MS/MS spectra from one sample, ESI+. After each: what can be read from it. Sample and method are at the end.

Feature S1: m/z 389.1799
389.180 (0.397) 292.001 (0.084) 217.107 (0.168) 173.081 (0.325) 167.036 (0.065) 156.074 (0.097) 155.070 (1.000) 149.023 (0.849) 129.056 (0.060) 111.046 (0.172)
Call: [M+H]+ of C18H28O9; best candidate, uncertain: 1,4,7,14,17-pentaoxacyclotricosane-8,13,18,23-tetrone, O=C1CCCCC(=O)OCCOC(=O)CCCCC(=O)OCCOCCO1. (p = 0.63). Elutes at 0.3 min.
Candidates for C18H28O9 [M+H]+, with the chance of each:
  1,4,7,14,17-pentaoxacyclotricosane-8,13,18,23-tetrone, O=C1CCCCC(=O)OCCOC(=O)CCCCC(=O)OCCOCCO1, p=63%
  not listed, p=37%
Peak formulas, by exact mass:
  389.180: C18H29O9+ (precursor)
  217.107: C10H17O5+
  173.081: C8H13O4+
  149.023: C8H5O3+
  129.056: C6H9O3+
  111.046: C6H7O2+

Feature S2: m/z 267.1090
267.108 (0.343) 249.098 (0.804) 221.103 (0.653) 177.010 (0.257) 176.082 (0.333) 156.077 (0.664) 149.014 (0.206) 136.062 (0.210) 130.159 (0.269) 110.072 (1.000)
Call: Tentatively O=C1CCC(C(=O)NC(Cc2cnc[nH]2)C(=O)O)N1 or a related isomer (C11H14N4O4, [M+H]+). (p = 0.51). Elutes at 0.4 min.
Candidates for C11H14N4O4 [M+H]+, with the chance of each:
  O=C1CCC(C(=O)NC(Cc2cnc[nH]2)C(=O)O)N1, p=36%
  not listed, p=64%
Peak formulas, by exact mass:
  267.108: C11H15N4O4+ (precursor)
  249.098: C11H13N4O3+ loss of H2O
  221.103: C10H13N4O2+ loss of CH2O2
  176.082: C9H10N3O+ loss of C2H5NO3
  156.077: C6H10N3O2+
  136.062: C4H10NO4+
  110.072: C5H8N3+

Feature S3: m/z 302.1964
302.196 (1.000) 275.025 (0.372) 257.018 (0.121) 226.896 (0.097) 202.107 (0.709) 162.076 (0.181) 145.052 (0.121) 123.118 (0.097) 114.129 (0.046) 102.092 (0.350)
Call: [M+H]+ of C15H27NO5; best candidate, uncertain: CC1(C)CC(O)CC(C)(C)N1CCOC(=O)CCC(=O)O. (p = 0.51). Elutes at 0.6 min.
Candidates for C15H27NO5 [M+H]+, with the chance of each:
  CC1(C)CC(O)CC(C)(C)N1CCOC(=O)CCC(=O)O, p=51%
  not listed, p=49%
Peak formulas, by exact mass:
  302.196: C15H28NO5+ (precursor)
  202.107: C9H16NO4+
  162.076: C6H12NO4+
  123.118: C9H15+
  114.129: C7H16N+
  102.092: C5H12NO+

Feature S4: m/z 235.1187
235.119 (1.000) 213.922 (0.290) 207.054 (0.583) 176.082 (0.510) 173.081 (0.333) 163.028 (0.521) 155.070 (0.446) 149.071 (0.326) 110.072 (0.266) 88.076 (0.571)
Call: Ion C10H19O6+, likely [M+H]+ of C10H18O6; structure open. Much of the strong signal is not assigned to this ion. Elutes at 0.4 min.

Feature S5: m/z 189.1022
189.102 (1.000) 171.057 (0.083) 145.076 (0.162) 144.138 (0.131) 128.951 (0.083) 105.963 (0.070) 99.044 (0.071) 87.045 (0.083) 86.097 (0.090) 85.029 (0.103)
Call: Ion C11H13N2O+, likely [M+H]+ of C11H12N2O; structure open. Elutes at 0.5 min.

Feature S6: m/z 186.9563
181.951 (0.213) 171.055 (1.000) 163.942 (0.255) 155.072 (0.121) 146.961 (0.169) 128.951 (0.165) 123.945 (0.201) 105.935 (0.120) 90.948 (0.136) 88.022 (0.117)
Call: Reads as inorganic or metal-containing ion. (p = 0.80). Elutes at 0.6 min.

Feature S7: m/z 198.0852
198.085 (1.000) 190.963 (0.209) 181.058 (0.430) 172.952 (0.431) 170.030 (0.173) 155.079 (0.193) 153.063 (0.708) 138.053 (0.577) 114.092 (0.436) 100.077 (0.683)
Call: Ion C6H13N3NaO3+, likely [M+Na]+ of C6H13N3O3; structure open. (p = 0.75). Elutes at 0.3 min.
Candidates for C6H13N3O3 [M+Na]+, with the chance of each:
  Citrulline, NC(=O)NCCCC(N)C(=O)O, p=32%
  not listed, p=68%
Peak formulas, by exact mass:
  198.085: C6H13N3NaO3+ (precursor)
  181.058: C6H10N2NaO3+ loss of NH3
  153.063: C5H10N2NaO2+ loss of CH3NO
  138.053: C5H9NNaO2+ loss of CH4N2O
  114.092: C6H12NO+ loss of HN2NaO2
  100.077: C5H10NO+ loss of CH3N2NaO2

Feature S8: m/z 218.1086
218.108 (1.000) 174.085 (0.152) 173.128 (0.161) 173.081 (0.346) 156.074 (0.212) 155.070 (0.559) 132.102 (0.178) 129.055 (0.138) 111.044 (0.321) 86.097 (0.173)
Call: No confident match or formula. Elutes at 0.5 min.

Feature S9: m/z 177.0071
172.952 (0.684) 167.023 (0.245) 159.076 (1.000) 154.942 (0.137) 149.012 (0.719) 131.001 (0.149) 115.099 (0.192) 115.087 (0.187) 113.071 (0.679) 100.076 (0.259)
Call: Reads as metal adduct ion. (p = 0.65). Elutes at 0.4 min.

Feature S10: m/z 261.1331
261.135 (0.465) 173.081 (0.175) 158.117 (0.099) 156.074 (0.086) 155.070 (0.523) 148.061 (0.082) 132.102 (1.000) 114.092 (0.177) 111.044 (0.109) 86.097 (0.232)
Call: Fragments with one fitting formula: 86.097 C5H12N+. Commonly read as 86.097 (leucine or isoleucine immonium), though other structures fit. Elutes at 0.5 min.

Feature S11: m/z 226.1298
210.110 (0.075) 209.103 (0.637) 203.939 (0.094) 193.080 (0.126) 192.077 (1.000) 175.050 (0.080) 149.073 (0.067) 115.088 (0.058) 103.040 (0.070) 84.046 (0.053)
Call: Tentative composition C9H16N5O2+. Much of the strong signal is not assigned to this ion. Elutes at 0.5 min.

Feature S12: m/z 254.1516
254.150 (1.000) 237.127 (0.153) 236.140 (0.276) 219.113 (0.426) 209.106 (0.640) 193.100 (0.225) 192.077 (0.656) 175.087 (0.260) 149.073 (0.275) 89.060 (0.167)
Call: Mass differences fit NH3 to 237.127. Formula candidates: C12H20N3O3+ 0.63. Top candidate: [M+H]+ of C12H19N3O3. If C12H20N3O3+: fragments: 236.140 C12H18N3O2+, 219.113 C12H15N2O2+, 192.077 C9H10N3O2+, 175.087 C10H11N2O+, 149.073 C8H9N2O+. Elutes at 0.5 min.

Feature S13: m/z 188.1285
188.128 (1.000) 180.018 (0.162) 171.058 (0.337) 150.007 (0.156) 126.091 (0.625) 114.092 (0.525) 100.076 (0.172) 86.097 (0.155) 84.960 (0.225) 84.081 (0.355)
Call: Ion C9H18NO3+, likely [M+H]+ of C9H17NO3; structure open. (p = 0.71). Elutes at 0.4 min.
Peak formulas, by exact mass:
  188.128: C9H18NO3+ (precursor)
  126.091: C7H12NO+ loss of C2H6O2
  114.092: C6H12NO+ loss of C3H6O2
  100.076: C5H10NO+ loss of C4H8O2
  86.097: C5H12N+
  84.081: C5H10N+

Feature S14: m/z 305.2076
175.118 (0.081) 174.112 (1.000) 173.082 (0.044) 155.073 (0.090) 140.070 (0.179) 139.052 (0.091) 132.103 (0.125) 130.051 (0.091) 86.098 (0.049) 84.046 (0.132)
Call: Tentative composition C14H29N2O5+. (p = 0.55). Elutes at 0.4 min.
Peak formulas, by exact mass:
  174.112: C8H16NO3+
  173.082: C8H13O4+
  140.070: C7H10NO2+
  139.052: C6H7N2O2+
  132.103: C6H14NO2+
  130.051: C5H8NO3+
  86.098: C5H12N+
  84.046: C4H6NO+

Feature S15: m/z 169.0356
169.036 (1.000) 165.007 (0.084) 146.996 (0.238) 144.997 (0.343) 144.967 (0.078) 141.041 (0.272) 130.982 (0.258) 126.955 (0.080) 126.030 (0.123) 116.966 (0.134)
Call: Ion formula C5H5N4O3+; adduct and structure open. Elutes at 0.4 min.

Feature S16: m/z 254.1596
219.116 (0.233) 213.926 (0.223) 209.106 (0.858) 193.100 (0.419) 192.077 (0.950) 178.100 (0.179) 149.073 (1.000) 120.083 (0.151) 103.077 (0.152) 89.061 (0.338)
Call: Fragments with one fitting formula: 89.061 C4H9O2+. Commonly read as 89.061 (polyethylene glycol unit), though other structures fit. Elutes at 0.5 min.

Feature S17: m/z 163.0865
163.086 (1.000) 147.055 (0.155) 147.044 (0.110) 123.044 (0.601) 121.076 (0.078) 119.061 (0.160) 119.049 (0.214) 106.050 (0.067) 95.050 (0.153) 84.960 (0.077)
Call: Ion C9H11N2O+, likely [M+H]+ of C9H10N2O; structure open. Elutes at 0.4 min.

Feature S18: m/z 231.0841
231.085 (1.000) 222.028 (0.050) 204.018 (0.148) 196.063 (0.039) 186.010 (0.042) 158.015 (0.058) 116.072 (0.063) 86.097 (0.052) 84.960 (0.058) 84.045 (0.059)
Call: Tentative composition C9H12N4NaO2+. Another ion of the same compound would help confirm this. Elutes at 0.4 min.

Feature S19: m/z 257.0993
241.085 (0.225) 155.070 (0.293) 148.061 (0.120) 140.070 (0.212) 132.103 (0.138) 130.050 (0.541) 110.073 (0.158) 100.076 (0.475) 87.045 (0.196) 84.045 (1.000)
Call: Fragments with one fitting formula: 87.045 C4H7O2+, 84.045 C4H6NO+. Commonly read as 84.045 (glutamate or glutamine fragment), though other structures fit. Elutes at 0.5 min.

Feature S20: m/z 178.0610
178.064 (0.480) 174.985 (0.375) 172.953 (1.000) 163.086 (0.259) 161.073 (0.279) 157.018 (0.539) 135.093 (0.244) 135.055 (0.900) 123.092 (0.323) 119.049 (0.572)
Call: Ion C8H8N3O2+, likely [M+H]+ of C8H7N3O2; structure open. Elutes at 0.5 min.

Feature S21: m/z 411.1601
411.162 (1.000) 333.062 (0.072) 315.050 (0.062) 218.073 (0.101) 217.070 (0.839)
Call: Ion C18H28NaO9+, likely [M+Na]+ of C18H28O9; structure open. Another ion of the same compound would help confirm this. (p = 0.77). Elutes at 0.6 min.

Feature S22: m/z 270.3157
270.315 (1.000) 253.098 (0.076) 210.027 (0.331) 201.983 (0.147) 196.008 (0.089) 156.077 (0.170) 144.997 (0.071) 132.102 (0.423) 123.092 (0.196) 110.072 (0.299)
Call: Tentative composition C18H40N+. A better scan would help confirm this. Much of the strong signal is not assigned to this ion. Elutes at 0.4 min.

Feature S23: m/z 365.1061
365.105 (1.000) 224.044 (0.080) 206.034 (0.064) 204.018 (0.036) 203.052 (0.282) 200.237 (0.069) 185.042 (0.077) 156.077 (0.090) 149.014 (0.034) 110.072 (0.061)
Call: Tentative composition C12H22NaO11+. (p = 0.85). Elutes at 0.3 min.
Peak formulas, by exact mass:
  365.105: C12H22NaO11+ (precursor)
  203.052: C6H12NaO6+
  185.042: C6H10NaO5+

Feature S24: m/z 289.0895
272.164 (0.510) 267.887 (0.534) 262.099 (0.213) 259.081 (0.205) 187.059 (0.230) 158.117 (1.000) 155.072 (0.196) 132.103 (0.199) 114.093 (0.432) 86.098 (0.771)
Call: Mass differences fit CH2O to 259.081. Fragments with one fitting formula: 132.103 C6H14NO2+, 86.098 C5H12N+. Commonly read as 86.098 (leucine or isoleucine immonium), though other structures fit. Elutes at 0.6 min.

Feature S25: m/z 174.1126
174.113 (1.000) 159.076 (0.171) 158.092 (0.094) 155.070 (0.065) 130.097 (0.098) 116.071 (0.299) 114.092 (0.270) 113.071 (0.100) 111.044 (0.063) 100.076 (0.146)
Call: Ion formula C8H16NO3+; adduct and structure open. A better scan would help confirm this. (p = 0.94). Elutes at 0.4 min.
Peak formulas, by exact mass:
  174.113: C8H16NO3+ (precursor)
  116.071: C5H10NO2+ loss of C3H6O
  114.092: C6H12NO+ loss of C2H4O2
  111.044: C6H7O2+ loss of C2H9NO
  100.076: C5H10NO+ loss of C3H6O2

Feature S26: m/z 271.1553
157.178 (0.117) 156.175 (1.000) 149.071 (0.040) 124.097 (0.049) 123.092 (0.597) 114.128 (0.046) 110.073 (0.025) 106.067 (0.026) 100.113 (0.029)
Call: Tentative composition C15H19N4O+. Much of the strong signal is not assigned to this ion. Elutes at 0.5 min.

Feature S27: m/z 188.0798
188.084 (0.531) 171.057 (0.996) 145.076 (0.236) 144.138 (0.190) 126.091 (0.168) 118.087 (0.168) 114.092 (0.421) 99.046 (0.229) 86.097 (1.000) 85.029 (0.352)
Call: Tentative composition C10H10N3O+. A better scan would help confirm this. Much of the strong signal is not assigned to this ion. Elutes at 0.4 min.

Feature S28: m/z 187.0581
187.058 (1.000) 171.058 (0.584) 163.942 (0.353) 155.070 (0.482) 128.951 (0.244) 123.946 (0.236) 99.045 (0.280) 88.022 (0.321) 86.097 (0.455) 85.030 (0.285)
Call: No confident match or formula. Elutes at 0.5 min.

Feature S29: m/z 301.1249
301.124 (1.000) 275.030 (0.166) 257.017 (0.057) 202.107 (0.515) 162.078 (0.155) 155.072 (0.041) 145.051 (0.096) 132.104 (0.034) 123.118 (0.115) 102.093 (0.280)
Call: Fragments with one fitting formula: 132.104 C6H14NO2+, 123.118 C9H15+, 102.093 C5H12NO+. Elutes at 0.6 min.

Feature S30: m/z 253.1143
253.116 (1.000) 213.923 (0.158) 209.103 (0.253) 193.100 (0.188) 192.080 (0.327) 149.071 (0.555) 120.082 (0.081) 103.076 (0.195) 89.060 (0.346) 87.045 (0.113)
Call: Fragments with one fitting formula: 89.060 C4H9O2+, 87.045 C4H7O2+. Commonly read as 89.060 (polyethylene glycol unit), though other structures fit. Elutes at 0.6 min.

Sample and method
Organism or sample type: Homo sapiens
Acquired on: Q Exactive
Study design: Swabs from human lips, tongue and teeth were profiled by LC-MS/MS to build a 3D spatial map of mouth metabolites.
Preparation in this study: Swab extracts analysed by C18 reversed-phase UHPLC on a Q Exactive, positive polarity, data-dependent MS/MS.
Sample: method: C18 RP-UHPLC, Q Exactive, positive mode; material: mouth swab
Data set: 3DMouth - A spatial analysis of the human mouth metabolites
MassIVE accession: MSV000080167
